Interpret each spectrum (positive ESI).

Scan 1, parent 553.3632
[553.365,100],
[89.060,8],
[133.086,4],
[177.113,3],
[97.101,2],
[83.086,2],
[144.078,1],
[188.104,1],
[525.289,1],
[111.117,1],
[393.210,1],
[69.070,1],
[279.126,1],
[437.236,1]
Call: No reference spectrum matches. No formula scored well. Small ions: 111.117 C8H15+, 97.101 C7H13+, 89.060 C4H9O2+, 83.086 C6H11+, 69.070 C5H9+. Often a marker: 89.060 (polyethylene glycol unit); isomers are possible. tR 32.6 min.

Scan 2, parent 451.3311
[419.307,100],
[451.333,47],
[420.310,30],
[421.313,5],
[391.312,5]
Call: Ion C29H43N2O2+, likely [M+H]+ of C29H42N2O2; structure open. Confidence 0.77. tR 32.7 min.
Annotated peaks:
391.312: C27H39N2+
419.307: C28H39N2O+
451.333: C29H43N2O2+ (precursor)

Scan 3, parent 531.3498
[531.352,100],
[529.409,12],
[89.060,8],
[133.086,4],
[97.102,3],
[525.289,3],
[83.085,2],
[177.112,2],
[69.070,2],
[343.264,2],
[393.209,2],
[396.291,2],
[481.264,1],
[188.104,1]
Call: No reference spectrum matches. No formula scored well. Small ions: 97.102 C7H13+, 89.060 C4H9O2+, 83.085 C6H11+, 69.070 C5H9+. Often a marker: 89.060 (polyethylene glycol unit); isomers are possible. tR 32.7 min.

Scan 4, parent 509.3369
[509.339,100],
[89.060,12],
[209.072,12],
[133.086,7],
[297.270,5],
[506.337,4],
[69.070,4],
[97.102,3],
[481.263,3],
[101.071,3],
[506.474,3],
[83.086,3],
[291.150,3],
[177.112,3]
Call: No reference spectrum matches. No formula scored well. Small ions: 101.071 C4H9N2O+, 97.102 C7H13+, 89.060 C4H9O2+, 83.086 C6H11+, 69.070 C5H9+. Often a marker: 89.060 (polyethylene glycol unit); isomers are possible. tR 32.7 min.

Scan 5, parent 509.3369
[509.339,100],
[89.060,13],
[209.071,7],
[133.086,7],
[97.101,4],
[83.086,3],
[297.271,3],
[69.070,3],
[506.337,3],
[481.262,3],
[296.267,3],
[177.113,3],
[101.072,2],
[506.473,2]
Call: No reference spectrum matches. No formula scored well. Small ions: 101.072 C4H9N2O+, 97.101 C7H13+, 89.060 C4H9O2+, 83.086 C6H11+, 69.070 C5H9+. Often a marker: 89.060 (polyethylene glycol unit); isomers are possible. tR 32.7 min.

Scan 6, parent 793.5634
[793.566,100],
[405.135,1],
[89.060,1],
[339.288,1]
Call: Composition C40H82NaO13+; not identified further. Another ion of the same compound would help confirm this. Confidence 0.92. tR 32.7 min.
Annotated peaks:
89.060: C4H9O2+
793.566: C40H82NaO13+ (precursor)

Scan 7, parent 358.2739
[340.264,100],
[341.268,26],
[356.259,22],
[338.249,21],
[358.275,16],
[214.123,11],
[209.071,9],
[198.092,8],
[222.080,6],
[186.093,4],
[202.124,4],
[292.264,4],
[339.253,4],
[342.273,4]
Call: Ion formula probably C23H36NO2+. Confidence 0.64. tR 32.8 min.
Annotated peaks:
186.093: C12H12NO+
202.124: C13H16NO+
214.123: C14H16NO+
292.264: C19H34NO+
340.264: C23H34NO+
358.275: C23H36NO2+ (precursor)

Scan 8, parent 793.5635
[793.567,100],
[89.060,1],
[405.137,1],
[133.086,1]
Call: Ion C40H82NaO13+, likely [M+Na]+ of C40H82O13; structure open. Another ion of the same compound would help confirm this. Confidence 0.84. tR 32.8 min.
Annotated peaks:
89.060: C4H9O2+
133.086: C6H13O3+
793.567: C40H82NaO13+ (precursor)

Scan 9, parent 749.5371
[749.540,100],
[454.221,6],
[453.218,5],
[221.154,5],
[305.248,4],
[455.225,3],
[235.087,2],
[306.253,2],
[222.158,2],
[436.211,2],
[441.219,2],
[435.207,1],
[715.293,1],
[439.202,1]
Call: Composition C38H78NaO12+; not identified further. Another ion of the same compound would help confirm this. tR 32.8 min.

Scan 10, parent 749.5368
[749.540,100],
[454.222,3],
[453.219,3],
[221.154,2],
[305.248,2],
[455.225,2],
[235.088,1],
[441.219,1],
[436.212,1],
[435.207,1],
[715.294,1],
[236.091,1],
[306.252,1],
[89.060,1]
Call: Composition C38H78NaO12+; not identified further. Another ion of the same compound would help confirm this. tR 32.8 min.

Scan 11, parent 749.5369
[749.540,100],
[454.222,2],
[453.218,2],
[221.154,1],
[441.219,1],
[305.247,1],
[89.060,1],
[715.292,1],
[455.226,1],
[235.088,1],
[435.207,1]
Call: Ion formula probably C38H78NaO12+. Another ion of the same compound would help confirm this. tR 32.8 min.

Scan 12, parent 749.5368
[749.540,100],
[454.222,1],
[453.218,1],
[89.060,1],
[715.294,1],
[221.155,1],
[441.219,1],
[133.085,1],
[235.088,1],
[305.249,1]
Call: Ion formula probably C38H78NaO12+. Another ion of the same compound would help confirm this. tR 32.8 min.

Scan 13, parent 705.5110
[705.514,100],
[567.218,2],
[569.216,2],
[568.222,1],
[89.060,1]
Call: Composition C36H74NaO11+; not identified further. Another ion of the same compound would help confirm this. tR 32.9 min.

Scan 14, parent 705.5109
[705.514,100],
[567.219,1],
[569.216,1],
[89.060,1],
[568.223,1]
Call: Composition C36H74NaO11+; not identified further. Another ion of the same compound would help confirm this. tR 32.9 min.

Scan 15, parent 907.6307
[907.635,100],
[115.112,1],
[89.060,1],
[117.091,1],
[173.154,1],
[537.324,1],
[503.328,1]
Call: Reads as siloxane background ion. This scan alone may not settle the call. Confidence 0.93. tR 32.9 min.

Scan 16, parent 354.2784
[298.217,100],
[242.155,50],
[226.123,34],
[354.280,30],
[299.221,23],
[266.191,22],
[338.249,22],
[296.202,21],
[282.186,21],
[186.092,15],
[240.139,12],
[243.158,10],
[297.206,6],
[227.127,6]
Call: Ion C24H36NO+, likely [M+H]+ of C24H35NO; structure open. Confidence 0.82. tR 33.0 min.
Annotated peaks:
186.092: C12H12NO+
226.123: C15H16NO+
240.139: C16H18NO+
242.155: C16H20NO+
266.191: C19H24N+
282.186: C19H24NO+
296.202: C20H26NO+
298.217: C20H28NO+
338.249: C23H32NO+
354.280: C24H36NO+ (precursor)

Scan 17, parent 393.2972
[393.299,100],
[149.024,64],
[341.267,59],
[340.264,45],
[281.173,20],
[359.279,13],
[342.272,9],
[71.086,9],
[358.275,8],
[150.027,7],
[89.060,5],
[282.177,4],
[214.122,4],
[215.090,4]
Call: Ion formula probably C22H42NaO4+. This scan alone may not settle the call. tR 33.6 min.

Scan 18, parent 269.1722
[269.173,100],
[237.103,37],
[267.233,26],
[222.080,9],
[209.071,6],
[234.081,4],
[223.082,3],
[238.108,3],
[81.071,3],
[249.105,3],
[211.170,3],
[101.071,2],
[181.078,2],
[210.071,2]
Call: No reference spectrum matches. No formula scored well. tR 33.7 min.

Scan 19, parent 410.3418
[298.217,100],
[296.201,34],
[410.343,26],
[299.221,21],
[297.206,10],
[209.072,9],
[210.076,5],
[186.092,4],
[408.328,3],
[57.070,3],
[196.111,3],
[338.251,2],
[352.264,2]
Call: Ion formula probably C28H44NO+. Confidence 0.68. tR 33.8 min.
Annotated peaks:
186.092: C12H12NO+
296.201: C20H26NO+
298.217: C20H28NO+
410.343: C28H44NO+ (precursor)

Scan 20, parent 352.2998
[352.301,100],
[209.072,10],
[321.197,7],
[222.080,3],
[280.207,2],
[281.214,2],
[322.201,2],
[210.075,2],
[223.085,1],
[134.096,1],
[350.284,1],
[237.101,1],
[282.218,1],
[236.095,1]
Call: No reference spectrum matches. No formula scored well. Small ions: 134.096 C9H12N+. tR 33.8 min.

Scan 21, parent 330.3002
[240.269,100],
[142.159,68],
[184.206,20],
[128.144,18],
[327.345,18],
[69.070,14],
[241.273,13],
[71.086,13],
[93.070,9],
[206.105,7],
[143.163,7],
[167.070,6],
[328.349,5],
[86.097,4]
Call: Ion C19H40NO3+, likely [M+H]+ of C19H39NO3; structure open. Confidence 0.80. tR 33.9 min.
Annotated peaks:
69.070: C5H9+
71.086: C5H11+
86.097: C5H12N+
93.070: C7H9+
128.144: C8H18N+
142.159: C9H20N+
184.206: C12H26N+
240.269: C16H34N+

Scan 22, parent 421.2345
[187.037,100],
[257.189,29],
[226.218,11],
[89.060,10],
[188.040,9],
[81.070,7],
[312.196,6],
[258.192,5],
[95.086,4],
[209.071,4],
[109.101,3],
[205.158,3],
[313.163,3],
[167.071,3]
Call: Ion formula probably C25H34NaO4+. Confidence 0.51. tR 33.9 min.
Annotated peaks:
81.070: C6H9+
187.037: C9H8NaO3+
257.189: C16H26NaO+

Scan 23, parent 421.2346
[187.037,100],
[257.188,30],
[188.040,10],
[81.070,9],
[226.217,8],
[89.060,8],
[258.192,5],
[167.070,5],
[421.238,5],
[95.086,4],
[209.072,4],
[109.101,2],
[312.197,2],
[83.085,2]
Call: Ion formula probably C25H34NaO4+. Confidence 0.51. tR 33.9 min.
Annotated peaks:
81.070: C6H9+
95.086: C7H11+
167.070: C9H11O3+
187.037: C9H8NaO3+
257.188: C16H26NaO+
421.238: C25H34NaO4+ (precursor)

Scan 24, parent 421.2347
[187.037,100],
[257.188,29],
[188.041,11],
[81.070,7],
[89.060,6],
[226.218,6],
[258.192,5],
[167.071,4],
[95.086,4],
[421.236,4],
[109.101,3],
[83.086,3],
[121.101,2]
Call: Ion formula probably C25H34NaO4+. Confidence 0.51. tR 34.0 min.
Annotated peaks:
81.070: C6H9+
95.086: C7H11+
167.071: C9H11O3+
187.037: C9H8NaO3+
257.188: C16H26NaO+
421.236: C25H34NaO4+ (precursor)

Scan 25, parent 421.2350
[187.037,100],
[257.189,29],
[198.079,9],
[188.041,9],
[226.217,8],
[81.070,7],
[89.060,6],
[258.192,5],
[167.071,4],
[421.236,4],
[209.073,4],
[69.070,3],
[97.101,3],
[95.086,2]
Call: Ion formula probably C25H34NaO4+. Confidence 0.51. tR 34.0 min.
Annotated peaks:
81.070: C6H9+
167.071: C9H11O3+
187.037: C9H8NaO3+
257.189: C16H26NaO+
421.236: C25H34NaO4+ (precursor)

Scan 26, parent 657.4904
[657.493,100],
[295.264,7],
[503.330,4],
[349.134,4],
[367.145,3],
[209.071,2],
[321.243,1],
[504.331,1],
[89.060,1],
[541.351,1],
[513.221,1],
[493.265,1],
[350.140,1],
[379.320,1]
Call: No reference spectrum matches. No formula scored well. Small ions: 89.060 C4H9O2+. Often a marker: 89.060 (polyethylene glycol unit); isomers are possible. tR 34.1 min.

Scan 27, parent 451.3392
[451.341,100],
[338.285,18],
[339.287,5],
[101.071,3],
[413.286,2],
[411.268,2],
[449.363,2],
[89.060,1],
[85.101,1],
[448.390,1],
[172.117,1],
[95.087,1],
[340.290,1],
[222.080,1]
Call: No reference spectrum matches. No formula scored well. Small ions: 101.071 C4H9N2O+, 89.060 C4H9O2+, 85.101 C6H13+. tR 34.3 min.

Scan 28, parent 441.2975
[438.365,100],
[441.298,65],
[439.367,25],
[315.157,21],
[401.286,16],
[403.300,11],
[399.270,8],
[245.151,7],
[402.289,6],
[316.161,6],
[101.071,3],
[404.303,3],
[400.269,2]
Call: Composition C26H42NaO4+; not identified further. Some main peaks are unassigned, so the spectrum may be mixed. tR 34.6 min.

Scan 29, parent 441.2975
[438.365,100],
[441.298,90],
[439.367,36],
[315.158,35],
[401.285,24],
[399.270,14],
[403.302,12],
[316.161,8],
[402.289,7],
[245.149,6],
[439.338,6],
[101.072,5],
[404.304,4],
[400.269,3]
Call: Composition C26H42NaO4+; not identified further. Some main peaks are unassigned, so the spectrum may be mixed. tR 34.6 min.

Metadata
Sample origin: Pseudomonas aurantiaca
Mass spectrometer: maXis
Preparation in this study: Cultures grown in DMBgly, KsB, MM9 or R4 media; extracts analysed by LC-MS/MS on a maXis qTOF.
Study design: Paired omics dataset of Pseudomonas, Streptomyces and Nocardia strains grown in different media, with medium controls and blanks. Metabolites were profiled by LC-MS for molecular networking.
Strain: PB-St2
Project: Dataset Creation from GNPS Molcular Networking - Pseudomonas, streptomycetes, and Nocardia spp.
